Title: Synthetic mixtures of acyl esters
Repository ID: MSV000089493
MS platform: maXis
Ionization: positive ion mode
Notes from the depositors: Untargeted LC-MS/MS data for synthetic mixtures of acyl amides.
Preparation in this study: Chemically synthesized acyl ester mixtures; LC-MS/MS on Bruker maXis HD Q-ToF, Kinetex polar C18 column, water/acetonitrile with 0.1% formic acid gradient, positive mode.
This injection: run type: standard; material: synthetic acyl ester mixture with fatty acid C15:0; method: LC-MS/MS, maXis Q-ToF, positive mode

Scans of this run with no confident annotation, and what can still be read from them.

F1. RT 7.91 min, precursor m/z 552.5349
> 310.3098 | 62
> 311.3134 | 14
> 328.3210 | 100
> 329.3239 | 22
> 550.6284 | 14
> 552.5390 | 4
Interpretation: Tentative composition C35H70NO3+.
Peak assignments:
552.5390 = C35H70NO3+ precursor
328.3210 = C20H42NO2+
310.3098 = C20H40NO+

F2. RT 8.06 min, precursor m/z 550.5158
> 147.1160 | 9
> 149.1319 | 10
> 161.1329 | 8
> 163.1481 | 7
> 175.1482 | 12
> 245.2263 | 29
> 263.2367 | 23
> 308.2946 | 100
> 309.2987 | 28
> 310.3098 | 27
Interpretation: Fragments with one fitting formula: 163.1481 C12H19+, 161.1329 C12H17+, 149.1319 C11H17+, 147.1160 C11H15+.

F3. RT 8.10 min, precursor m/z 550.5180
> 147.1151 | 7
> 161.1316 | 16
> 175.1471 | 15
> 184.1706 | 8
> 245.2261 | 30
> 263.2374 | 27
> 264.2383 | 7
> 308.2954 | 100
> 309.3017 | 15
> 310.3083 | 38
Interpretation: Fragments with one fitting formula: 161.1316 C12H17+.

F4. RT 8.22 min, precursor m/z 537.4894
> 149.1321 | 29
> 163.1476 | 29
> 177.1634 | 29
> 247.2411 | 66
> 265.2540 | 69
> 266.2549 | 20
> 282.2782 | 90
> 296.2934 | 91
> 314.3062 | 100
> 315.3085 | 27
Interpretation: Composition C34H65O4+; not identified further.

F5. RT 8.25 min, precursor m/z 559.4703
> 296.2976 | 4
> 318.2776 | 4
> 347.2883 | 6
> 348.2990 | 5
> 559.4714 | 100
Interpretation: Tentative composition C36H63O4+. This scan alone may not settle the call.

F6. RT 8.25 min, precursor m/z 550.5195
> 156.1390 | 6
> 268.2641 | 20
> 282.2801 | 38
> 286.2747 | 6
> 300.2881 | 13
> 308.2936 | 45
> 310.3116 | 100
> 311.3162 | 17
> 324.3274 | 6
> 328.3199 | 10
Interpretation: Tentative composition C35H68NO3+.
Structure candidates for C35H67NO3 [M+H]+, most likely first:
2-(pentadecanoylamino)ethyl (Z)-octadec-9-enoate, CCCCCCCCC=CCCCCCCCC(=O)OCCNC(=O)CCCCCCCCCCCCCC, p=4%
none of these, p=96%
Peak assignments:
328.3199 = C20H42NO2+
324.3274 = C21H42NO+
310.3116 = C20H40NO+
308.2936 = C20H38NO+
300.2881 = C18H38NO2+
286.2747 = C17H36NO2+
282.2801 = C18H36NO+
268.2641 = C17H34NO+
156.1390 = C9H18NO+

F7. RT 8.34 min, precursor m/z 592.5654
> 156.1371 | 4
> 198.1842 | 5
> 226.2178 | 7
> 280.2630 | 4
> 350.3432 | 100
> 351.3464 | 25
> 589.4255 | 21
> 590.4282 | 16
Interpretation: Tentative composition C38H74NO3+.
Peak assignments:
350.3432 = C23H44NO+
280.2630 = C18H34NO+
198.1842 = C12H24NO+

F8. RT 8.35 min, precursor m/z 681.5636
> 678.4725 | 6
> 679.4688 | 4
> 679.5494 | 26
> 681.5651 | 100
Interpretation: Tentative composition C45H77O2S+.

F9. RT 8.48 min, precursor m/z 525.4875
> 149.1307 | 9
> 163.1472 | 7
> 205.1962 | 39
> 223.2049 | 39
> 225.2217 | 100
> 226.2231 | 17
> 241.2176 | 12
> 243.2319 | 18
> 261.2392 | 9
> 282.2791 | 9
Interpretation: Fragments with one fitting formula: 163.1472 C12H19+.

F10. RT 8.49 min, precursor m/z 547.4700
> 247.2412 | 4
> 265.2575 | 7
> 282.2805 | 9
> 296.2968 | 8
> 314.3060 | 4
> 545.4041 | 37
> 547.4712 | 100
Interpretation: Composition C33H64NaO4+; not identified further. Another ion of the same compound would help confirm this.

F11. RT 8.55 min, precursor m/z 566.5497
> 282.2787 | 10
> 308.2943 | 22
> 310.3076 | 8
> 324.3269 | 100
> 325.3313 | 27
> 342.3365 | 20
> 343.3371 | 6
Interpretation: Tentative composition C36H72NO3+.
Structure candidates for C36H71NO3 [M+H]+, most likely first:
CCCCCCCCCCCCCCCCCC(=O)NCCCCCCCCCCCCCCCCCC(=O)O, p=13%
none of these, p=87%
Peak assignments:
342.3365 = C21H44NO2+
324.3269 = C21H42NO+
308.2943 = C20H38NO+
282.2787 = C18H36NO+

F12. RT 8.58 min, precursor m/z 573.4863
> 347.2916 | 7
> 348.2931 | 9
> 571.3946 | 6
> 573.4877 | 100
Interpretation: Composition C35H66NaO4+; not identified further. Another ion of the same compound would help confirm this.

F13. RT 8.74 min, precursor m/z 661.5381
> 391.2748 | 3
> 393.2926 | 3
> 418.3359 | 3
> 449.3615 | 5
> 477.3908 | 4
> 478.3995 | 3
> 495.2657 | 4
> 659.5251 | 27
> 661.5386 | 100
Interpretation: Tentative composition C41H73O6+. This scan alone may not settle the call.

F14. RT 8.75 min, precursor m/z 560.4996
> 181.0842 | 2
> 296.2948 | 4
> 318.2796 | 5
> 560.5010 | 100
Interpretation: Tentative composition C34H67NNaO3+. Another ion of the same compound would help confirm this.
Peak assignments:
560.5010 = C34H67NNaO3+ precursor
296.2948 = C19H38NO+
181.0842 = C8H14NaO3+

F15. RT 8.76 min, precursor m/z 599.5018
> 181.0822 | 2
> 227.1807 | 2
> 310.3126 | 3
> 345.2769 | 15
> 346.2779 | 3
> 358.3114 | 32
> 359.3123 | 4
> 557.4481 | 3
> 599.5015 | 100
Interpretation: Composition C37H68NaO4+; not identified further. Another ion of the same compound would help confirm this.

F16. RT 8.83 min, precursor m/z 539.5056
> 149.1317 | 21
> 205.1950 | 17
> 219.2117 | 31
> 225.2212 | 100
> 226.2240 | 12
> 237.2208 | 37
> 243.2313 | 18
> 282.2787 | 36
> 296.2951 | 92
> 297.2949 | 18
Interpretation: Composition C34H67O4+; not identified further.

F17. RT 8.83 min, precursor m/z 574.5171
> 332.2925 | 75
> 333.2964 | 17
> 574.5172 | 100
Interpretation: Tentative composition C35H69NNaO3+. Another ion of the same compound would help confirm this.
Peak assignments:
574.5172 = C35H69NNaO3+ precursor
332.2925 = C20H39NNaO+

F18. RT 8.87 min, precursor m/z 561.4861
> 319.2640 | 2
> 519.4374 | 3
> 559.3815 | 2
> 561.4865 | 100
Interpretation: Composition C34H66NaO4+; not identified further. Another ion of the same compound would help confirm this.

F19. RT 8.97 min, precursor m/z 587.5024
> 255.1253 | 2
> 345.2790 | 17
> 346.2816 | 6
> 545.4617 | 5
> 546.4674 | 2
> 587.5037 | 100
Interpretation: Composition C36H68NaO4+; not identified further. Another ion of the same compound would help confirm this.

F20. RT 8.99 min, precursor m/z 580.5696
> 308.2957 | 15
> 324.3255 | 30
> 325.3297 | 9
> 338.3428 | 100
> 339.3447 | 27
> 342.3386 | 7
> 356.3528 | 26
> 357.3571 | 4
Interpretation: Ranked ion formulas (unconfirmed): C37H74NO3+ (score 0.43, explains 59%).

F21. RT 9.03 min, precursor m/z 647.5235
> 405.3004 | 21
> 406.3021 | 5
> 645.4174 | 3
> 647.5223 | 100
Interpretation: Tentative composition C38H72NaO6+. This scan alone may not settle the call.

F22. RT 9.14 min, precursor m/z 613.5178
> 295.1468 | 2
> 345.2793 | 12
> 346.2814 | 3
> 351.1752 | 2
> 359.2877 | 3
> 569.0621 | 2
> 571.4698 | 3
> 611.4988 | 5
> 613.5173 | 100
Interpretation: Composition C38H70NaO4+; not identified further. This scan alone may not settle the call.

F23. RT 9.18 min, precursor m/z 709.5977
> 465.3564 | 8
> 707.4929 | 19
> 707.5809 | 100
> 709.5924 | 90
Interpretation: Ranked ion formulas (unconfirmed): C43H81O7+ (score 0.38, explains 58%).

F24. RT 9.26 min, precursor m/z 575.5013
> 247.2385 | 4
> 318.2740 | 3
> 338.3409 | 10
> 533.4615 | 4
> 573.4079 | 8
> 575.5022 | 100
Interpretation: Tentative composition C35H68NaO4+. Another ion of the same compound would help confirm this.

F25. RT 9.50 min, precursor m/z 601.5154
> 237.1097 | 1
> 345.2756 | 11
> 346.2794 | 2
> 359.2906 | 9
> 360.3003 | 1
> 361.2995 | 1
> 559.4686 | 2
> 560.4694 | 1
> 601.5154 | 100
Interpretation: [M+Na]+ of C37H70O4; a weak lead is CCCCCCCCCCCCCCCCCCC(=O)OC(CC=CCCCCCCCC(=O)O)CCCCCC or something close to it. Class: Fatty Acyls. Another ion of the same compound would help confirm this.
Peak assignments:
601.5154 = C37H70NaO4+ precursor
559.4686 = C34H64NaO4+ (C3H6 lost)
359.2906 = C22H40NaO2+
345.2756 = C21H38NaO2+
237.1097 = C11H18NaO4+

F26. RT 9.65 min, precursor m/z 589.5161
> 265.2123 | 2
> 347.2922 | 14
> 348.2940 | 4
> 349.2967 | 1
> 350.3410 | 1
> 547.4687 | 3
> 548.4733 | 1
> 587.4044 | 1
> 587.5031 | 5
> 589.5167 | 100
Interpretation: Tentative composition C36H70NaO4+.
Structure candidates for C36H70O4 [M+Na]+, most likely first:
2-pentadecanoyloxyhenicosanoic acid, CCCCCCCCCCCCCCCCCCCC(OC(=O)CCCCCCCCCCCCCC)C(=O)O, p=12%
9-pentadecanoyloxyhenicosanoic acid, CCCCCCCCCCCCCCC(=O)OC(CCCCCCCCCCCC)CCCCCCCC(=O)O, p=11%
none of these, p=77%
Peak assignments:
589.5167 = C36H70NaO4+ precursor
547.4687 = C33H64NaO4+ (C3H6 lost)
347.2922 = C21H40NaO2+
265.2123 = C15H30NaO2+

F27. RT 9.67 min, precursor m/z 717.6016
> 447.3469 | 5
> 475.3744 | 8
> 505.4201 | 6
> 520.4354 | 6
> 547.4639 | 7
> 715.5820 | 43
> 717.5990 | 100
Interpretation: Tentative composition C43H82NaO6+.

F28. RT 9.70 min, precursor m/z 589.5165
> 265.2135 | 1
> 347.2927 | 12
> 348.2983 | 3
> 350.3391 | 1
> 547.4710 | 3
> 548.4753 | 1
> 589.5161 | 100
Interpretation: Tentative composition C38H69O4+. This scan alone may not settle the call.
Peak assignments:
589.5161 = C38H69O4+ precursor
547.4710 = C35H63O4+ (C3H6 lost)
347.2927 = C23H39O2+

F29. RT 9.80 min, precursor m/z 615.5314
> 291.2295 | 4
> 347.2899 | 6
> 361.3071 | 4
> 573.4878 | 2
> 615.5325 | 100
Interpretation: Tentative composition C38H72NaO4+.
Peak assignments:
615.5325 = C38H72NaO4+ precursor
573.4878 = C35H66NaO4+ (C3H6 lost)
361.3071 = C22H42NaO2+
291.2295 = C17H32NaO2+

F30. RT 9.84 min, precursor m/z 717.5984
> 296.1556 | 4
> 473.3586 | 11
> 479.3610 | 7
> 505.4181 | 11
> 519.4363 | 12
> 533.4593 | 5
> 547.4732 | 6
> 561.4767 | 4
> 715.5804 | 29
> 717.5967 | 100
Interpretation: Tentative composition C43H82NaO6+. This scan alone may not settle the call.

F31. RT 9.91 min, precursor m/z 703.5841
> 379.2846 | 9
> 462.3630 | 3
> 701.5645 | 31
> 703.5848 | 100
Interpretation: Composition C42H80NaO6+; not identified further. This scan alone may not settle the call.

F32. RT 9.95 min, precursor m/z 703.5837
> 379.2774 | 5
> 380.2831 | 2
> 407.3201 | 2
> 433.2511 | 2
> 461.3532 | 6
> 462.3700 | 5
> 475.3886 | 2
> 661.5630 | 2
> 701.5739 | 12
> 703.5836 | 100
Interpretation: Composition C42H80NaO6+; not identified further. This scan alone may not settle the call.

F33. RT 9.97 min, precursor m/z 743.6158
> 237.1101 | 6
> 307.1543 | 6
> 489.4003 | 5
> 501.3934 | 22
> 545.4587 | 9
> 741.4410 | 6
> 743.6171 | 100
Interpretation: Tentative composition C45H84NaO6+.
Peak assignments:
743.6171 = C45H84NaO6+ precursor
545.4587 = C35H61O4+
501.3934 = C30H54NaO4+
237.1101 = C11H18NaO4+

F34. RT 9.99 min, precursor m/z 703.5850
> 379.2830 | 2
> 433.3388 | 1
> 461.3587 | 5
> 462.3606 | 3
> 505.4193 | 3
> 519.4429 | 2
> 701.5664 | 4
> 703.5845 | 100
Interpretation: Tentative composition C42H80NaO6+.
